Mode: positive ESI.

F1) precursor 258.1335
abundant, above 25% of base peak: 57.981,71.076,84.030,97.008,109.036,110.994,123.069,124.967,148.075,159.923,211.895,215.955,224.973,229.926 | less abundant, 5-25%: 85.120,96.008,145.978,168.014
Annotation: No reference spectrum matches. No formula scored well. Observed at 3599 s.

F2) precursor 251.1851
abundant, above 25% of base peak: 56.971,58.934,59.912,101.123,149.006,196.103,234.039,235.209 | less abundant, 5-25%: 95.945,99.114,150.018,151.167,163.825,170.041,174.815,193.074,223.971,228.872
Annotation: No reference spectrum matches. No formula scored well. Observed at 3597 s.

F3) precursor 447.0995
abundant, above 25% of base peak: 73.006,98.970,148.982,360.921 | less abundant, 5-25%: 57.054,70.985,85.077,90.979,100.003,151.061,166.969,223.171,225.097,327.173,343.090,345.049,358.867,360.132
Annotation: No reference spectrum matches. No formula scored well. Observed at 3596 s.

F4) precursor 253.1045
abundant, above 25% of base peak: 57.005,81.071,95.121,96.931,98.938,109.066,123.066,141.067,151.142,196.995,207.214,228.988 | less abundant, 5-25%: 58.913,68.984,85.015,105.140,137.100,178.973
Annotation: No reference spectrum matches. No formula scored well. Observed at 3595 s.

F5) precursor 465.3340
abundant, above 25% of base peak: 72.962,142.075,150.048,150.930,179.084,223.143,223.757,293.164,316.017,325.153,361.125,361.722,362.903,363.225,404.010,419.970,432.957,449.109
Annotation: Tentative composition C26H50KO4+. This ion alone may not settle the call. Some main peaks are unassigned, so the spectrum may be mixed. Observed at 3597 s.

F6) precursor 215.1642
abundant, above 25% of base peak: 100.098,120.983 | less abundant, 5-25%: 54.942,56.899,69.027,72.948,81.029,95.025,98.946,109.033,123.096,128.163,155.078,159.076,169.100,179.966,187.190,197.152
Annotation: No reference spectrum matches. No formula scored well. Mass differences fit H2O to 197.152. Observed at 3598 s.

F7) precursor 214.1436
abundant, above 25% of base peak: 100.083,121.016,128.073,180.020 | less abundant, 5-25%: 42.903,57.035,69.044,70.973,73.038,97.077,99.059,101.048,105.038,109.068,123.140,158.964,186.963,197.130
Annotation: Tentative composition C11H20NO3+. Some main peaks are unassigned, so the spectrum may be mixed. Observed at 3594 s.

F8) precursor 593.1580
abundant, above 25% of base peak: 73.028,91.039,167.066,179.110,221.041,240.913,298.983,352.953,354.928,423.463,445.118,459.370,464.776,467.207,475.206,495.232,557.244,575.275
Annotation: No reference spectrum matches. No formula scored well. Observed at 3594 s.

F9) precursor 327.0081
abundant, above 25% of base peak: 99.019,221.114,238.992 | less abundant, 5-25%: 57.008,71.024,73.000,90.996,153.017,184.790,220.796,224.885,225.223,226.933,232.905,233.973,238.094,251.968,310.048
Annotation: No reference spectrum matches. No formula scored well. Observed at 3598 s.

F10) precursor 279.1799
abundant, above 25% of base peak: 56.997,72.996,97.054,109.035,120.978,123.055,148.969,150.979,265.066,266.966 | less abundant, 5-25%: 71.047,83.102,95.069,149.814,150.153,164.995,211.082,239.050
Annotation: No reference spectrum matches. No formula scored well. Observed at 3594 s.

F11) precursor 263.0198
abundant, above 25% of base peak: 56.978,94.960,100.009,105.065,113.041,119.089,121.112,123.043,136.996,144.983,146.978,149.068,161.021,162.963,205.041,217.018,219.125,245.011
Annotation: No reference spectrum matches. No formula scored well. Observed at 3595 s.

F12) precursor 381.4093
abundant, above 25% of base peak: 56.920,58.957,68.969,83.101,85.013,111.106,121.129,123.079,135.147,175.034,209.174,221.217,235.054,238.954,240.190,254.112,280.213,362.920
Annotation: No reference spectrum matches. No formula scored well. Observed at 3599 s.

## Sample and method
Sample origin: Homo sapiens
Instrument: Orbitrap Eclipse
Sample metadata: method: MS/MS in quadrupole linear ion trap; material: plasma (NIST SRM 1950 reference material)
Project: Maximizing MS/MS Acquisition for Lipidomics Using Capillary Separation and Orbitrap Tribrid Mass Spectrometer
